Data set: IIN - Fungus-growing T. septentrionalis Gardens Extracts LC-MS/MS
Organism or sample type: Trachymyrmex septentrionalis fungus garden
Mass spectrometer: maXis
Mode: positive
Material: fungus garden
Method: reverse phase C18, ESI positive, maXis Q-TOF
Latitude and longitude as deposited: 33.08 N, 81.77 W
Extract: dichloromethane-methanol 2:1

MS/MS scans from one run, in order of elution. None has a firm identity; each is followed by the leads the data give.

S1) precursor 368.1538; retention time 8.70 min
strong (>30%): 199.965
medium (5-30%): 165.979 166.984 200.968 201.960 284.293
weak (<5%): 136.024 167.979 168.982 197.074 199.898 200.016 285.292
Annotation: Tentative composition C19H30NS3+. Some main peaks are unassigned, so the spectrum may be mixed.

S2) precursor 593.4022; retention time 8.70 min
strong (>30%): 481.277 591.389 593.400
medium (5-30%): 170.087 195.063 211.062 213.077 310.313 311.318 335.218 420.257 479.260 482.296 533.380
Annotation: Composition C32H58NaO8+; not identified further. This scan alone may not settle the call.

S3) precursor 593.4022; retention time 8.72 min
strong (>30%): 591.384 593.400 [C32H58NaO8+ precursor]
medium (5-30%): 193.049 [C10H9O4+] 211.059 213.074 229.069 335.228 365.193 [C18H30NaO6+] 419.241 [C22H36NaO6+] 479.262 [C24H40NaO8+] 481.278 [C24H42NaO8+] 482.283 533.383 560.300
Annotation: Composition C32H58NaO8+; not identified further. This scan alone may not settle the call. (p = 0.91)

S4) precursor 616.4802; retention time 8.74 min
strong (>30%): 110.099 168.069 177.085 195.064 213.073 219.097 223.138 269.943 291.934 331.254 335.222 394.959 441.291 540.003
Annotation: No formula scored well. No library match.

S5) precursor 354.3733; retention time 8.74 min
strong (>30%): 284.295 [C18H38NO+] 354.371 [C23H48NO+ precursor]
medium (5-30%): 285.297
weak (<5%): 103.099 109.102 116.107 144.137 172.171 199.963 214.217 270.280 [C17H36NO+] 271.284 286.297 312.342
Annotation: C23H48NO+; most likely C23H47NO as [M+H]+. No structure assigned. Likely class: Fatty Acyls. This scan alone may not settle the call. (p = 0.92).
Possible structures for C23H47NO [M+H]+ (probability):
amylamine-C18:0, CCCCCCCCCCCCCCCCCC(=O)NCCCCC: 0.20
N-(3-methylbutyl)octadecanamide, CCCCCCCCCCCCCCCCCC(=O)NCCC(C)C: 0.12
CCCCCCCCCCCCCCCCCC(=O)NCC(C)CC (in silico): 0.08
other: 0.60

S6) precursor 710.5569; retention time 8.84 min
strong (>30%): 276.268 [C19H34N+] 308.145
medium (5-30%): 145.050 [C6H9O4+] 256.081 [C11H14NO6+] 259.240 [C19H31+] 272.256 [C16H34NO2+] 277.268 290.134 294.273 309.151 350.304 [C22H40NO2+] 530.491 [C35H64NO2+] 531.495 532.499
Annotation: Tentative composition C41H76NO8+. Likely class: Sphingolipids. (p = 0.87)

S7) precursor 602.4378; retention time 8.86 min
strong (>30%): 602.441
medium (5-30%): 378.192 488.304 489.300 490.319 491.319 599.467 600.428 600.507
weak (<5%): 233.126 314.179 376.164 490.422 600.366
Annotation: Tentative composition C34H61NNaO6+. This scan alone may not settle the call.

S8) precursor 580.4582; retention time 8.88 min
strong (>30%): 220.103 236.129 [C13H18NO3+] 262.105 264.122 [C14H18NO4+] 265.125
medium (5-30%): 150.092 [C9H12NO+] 163.108 165.125 190.125 192.140 [C12H18NO+] 209.121 218.117 [C13H16NO2+] 219.124 [C10H19O5+] 237.127 [C17H17O+]
Annotation: Tentative composition C34H62NO6+. Another ion of the same compound would help confirm this. (p = 0.64)

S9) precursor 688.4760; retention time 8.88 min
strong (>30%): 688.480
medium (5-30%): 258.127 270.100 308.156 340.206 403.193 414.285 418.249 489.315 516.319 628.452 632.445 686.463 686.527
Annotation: Losses from the precursor: C2H4O2 to 628.452. No formula scored well. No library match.

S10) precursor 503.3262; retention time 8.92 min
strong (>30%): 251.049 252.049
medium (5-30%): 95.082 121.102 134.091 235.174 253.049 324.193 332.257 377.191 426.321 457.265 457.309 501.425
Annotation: Tentative composition C30H48O4P+. This scan alone may not settle the call.

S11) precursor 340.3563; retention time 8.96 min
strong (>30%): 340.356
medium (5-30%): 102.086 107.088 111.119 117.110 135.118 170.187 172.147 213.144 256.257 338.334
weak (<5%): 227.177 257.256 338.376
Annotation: Tentative composition C22H46NO+. This scan alone may not settle the call.

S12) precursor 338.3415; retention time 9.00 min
strong (>30%): 256.264 [C16H34NO+]
medium (5-30%): 110.067 114.096 165.985 215.216 257.274 279.150 322.317 336.174 336.243
Annotation: Tentative composition C22H44NO+. (p = 0.73).
Possible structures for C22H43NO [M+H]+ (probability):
N-cyclohexylhexadecanamide, CCCCCCCCCCCCCCCC(=O)NC1CCCCC1: 0.21
other: 0.79

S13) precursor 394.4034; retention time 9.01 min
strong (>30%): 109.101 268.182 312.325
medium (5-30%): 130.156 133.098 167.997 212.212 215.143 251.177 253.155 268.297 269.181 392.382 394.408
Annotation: Tentative composition C26H52NO+. This scan alone may not settle the call. Some main peaks are unassigned, so the spectrum may be mixed.

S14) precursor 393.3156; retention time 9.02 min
strong (>30%): 268.181 393.316 [C28H41O+ precursor]
medium (5-30%): 145.102 [C11H13+] 181.097 197.126 199.111 [C14H15O+] 209.129 211.151 224.159 253.164 267.176 [C19H23O+] 269.182 310.309 312.323
Annotation: Tentative composition C28H41O+. This spectrum alone may not be enough to confirm it. (p = 0.53).
Possible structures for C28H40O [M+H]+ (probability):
Ergosta-4,6,8(14),22-tetraen-3-one, CC(C)C(C)C=CC(C)C1CCC2=C3C=CC4=CC(=O)CCC4(C)C3CCC21C: 0.18
other: 0.82

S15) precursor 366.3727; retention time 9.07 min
strong (>30%): 284.295 [C18H38NO+]
medium (5-30%): 285.298
weak (<5%): 102.089 107.085 156.134 158.154 173.095 199.971 228.233 281.193 284.245 284.870 286.301 364.353
Annotation: C24H48NO+; most likely C24H47NO as [M+H]+. No structure assigned. This scan alone may not settle the call. (p = 0.76)

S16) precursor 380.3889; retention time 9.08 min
strong (>30%): 298.312 [C19H40NO+]
medium (5-30%): 199.966 256.263 [C16H34NO+] 299.317 380.387 [C25H50NO+ precursor]
weak (<5%): 100.075 132.087 142.122 159.088 172.168 213.975 280.307 300.317 340.360
Annotation: C25H50NO+; most likely C25H49NO as [M+H]+. No structure assigned. (p = 0.72)

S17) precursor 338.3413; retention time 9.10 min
strong (>30%): 256.264 [C16H34NO+] 338.342 [C22H44NO+ precursor]
medium (5-30%): 99.073 102.094 109.100 [C8H13+] 128.105 145.001 181.158 [C12H21O+] 196.092 224.132 257.266 269.131 307.132 336.220
Annotation: C22H44NO+; most likely C22H43NO as [M+H]+. No structure assigned. (p = 0.72)

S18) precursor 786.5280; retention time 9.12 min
strong (>30%): 184.073 [C5H15NO4P+] 573.489 [C37H65O4+] 574.494
medium (5-30%): 116.069 [C5H10NO2+] 237.221 [C16H29O+] 245.224 263.236 [C18H31O+] 337.271 [C21H37O3+] 575.494
weak (<5%): 97.101 109.100 121.099 135.115 185.079
Annotation: Likely the lipid PS 36:3 (C42H76NO10P, [M+H]+). (p = 0.87)

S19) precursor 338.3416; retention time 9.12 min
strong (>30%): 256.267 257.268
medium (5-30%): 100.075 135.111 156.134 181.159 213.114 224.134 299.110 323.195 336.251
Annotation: Composition C22H44NO+; not identified further. This scan alone may not settle the call. Some main peaks are unassigned, so the spectrum may be mixed.

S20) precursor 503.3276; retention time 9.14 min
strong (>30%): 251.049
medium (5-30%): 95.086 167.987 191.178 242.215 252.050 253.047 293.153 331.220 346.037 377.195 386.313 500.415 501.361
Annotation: Tentative composition C30H48O4P+. This scan alone may not settle the call.

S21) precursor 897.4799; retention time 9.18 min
strong (>30%): 563.225 [C32H35O9+] 619.289 [C36H43O9+] 675.357 [C40H51O9+]
medium (5-30%): 107.047 149.055 163.111 [C11H15O+] 217.106 [C10H17O5+] 415.177 416.182 564.236 565.234 620.304 676.364 711.287
Annotation: Tentative composition C53H69O12+. (p = 0.57).
Possible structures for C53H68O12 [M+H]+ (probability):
CC(C)(C)c1cc(CCC(=O)OCC(COC(=O)CCc2ccc(O)cc2)(COC(=O)CCc2ccc(O)cc2)COC(=O)CCc2cc(C(C)(C)C)c(O)c(C(C)(C)C)c2)ccc1O (in silico): 0.14
other: 0.86

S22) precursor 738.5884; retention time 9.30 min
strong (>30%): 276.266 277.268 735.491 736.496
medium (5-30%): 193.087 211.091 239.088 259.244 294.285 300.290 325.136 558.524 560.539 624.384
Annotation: Likely the lipid HexCer 37:3;O2 (C43H79NO8, [M+H]+).

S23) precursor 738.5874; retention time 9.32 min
strong (>30%): 276.269 [C19H34N+]
medium (5-30%): 107.086 [C8H11+] 221.082 [C12H13O4+] 259.237 260.246 277.072 [C14H13O6+] 300.289 [C18H38NO2+] 301.297 367.334 [C27H43+] 396.349 [C24H46NO3+] 558.526 [C37H68NO2+] 601.514 [C39H69O4+] 735.498 736.504
Annotation: Tentative composition C43H80NO8+. Likely class: Sphingolipids. (p = 0.82)

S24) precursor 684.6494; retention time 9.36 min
strong (>30%): 264.275 282.281 [C18H36NO+] 648.632 [C42H82NO3+] 666.633 [C42H84NO4+] 667.633
medium (5-30%): 184.063 202.067 213.078 252.271 265.249 265.275 283.288 300.289 [C18H38NO2+] 426.322
Annotation: Likely the lipid Cer 42:0;O4 (C42H85NO5, [M+H]+). (p = 0.75)

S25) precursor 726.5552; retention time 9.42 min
strong (>30%): 250.143 [C14H20NO3+] 251.089 308.149 [C16H22NO5+] 382.220 424.269 [C23H38NO6+] 512.360 [C28H50NO7+] 554.415 666.538 667.538
medium (5-30%): 192.063 210.079 262.146 350.208 555.419
Annotation: Tentative composition C41H76NO9+. This scan alone may not settle the call. (p = 0.78)

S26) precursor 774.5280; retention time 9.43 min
strong (>30%): 561.488 [C36H65O4+] 562.489
medium (5-30%): 116.071 [C5H10NO2+] 117.073 123.116 [C9H15+] 184.075 214.044 225.215 563.487 [C32H67O7+] 666.517 719.519 [C39H76O9P+]
weak (<5%): 263.235 [C18H31O+] 662.390 772.581
Annotation: Likely the lipid PS 35:2 (C41H76NO10P, [M+H]+). This scan alone may not settle the call. (p = 0.70)

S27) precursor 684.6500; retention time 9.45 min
strong (>30%): 264.269 [C18H34N+] 282.281 [C18H36NO+] 300.291 [C18H38NO2+] 666.636 [C42H84NO4+]
medium (5-30%): 252.269 [C17H34N+] 265.255 [C18H33O+] 270.281 [C17H36NO+] 283.283 301.296 384.389 648.631 [C42H82NO3+] 649.631 667.644 668.647
Annotation: Tentatively the lipid Cer 42:0;O4 (C42H85NO5, [M+H]+). (p = 0.52)

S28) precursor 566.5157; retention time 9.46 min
strong (>30%): 276.266 [C19H34N+] 282.277 [C18H36NO+]
medium (5-30%): 108.082 109.105 163.111 [C11H15O+] 192.175 [C13H22N+] 208.179 211.073 254.249 [C16H32NO+] 265.172 277.270 310.319 368.321 563.361
Annotation: Tentative composition C35H68NO4+. This scan alone may not settle the call. (p = 0.82)

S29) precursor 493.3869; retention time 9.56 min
strong (>30%): 381.262 [C20H38NaO5+] 493.388 [C28H54NaO5+ precursor]
medium (5-30%): 223.130 [C11H20NaO3+] 269.137 270.151 271.162 318.794 319.791 336.817 382.263 383.266 384.751 424.844 449.382
Annotation: C28H54NaO5+; most likely C28H54O5 as [M+Na]+. No structure assigned. This scan alone may not settle the call. (p = 0.78).
Possible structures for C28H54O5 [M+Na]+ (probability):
2-ethylhexyl 6-[6-(2-ethylhexoxy)-6-oxohexoxy]hexanoate, CCCCC(CC)COC(=O)CCCCCOCCCCCC(=O)OCC(CC)CCCC: 0.17
other: 0.83
